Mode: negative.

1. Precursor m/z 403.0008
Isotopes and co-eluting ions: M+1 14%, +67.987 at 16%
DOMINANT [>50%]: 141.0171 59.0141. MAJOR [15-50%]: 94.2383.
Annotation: Probably not a sample metabolite as such: salt cluster ion, C8H15O12PNa3-. It comes off at 9.5 min. Collision energy 77.

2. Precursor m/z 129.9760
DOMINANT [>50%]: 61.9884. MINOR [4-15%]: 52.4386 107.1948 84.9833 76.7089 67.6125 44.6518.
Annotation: Probably not a sample metabolite as such: salt cluster ion, CHNO5Na-. This scan alone may not settle the call. It comes off at 9.6 min. Collision energy 77.

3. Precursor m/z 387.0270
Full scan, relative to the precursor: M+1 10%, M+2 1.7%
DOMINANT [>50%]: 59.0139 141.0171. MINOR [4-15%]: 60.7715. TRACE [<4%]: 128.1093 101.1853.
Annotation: Probably not a sample metabolite as such: salt cluster ion, C10H15O10Na4-. This scan alone may not settle the call. It comes off at 9.6 min. Collision energy 77.

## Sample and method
Mass spectrometer: Thermo Orbitrap Exploris 240
Sample: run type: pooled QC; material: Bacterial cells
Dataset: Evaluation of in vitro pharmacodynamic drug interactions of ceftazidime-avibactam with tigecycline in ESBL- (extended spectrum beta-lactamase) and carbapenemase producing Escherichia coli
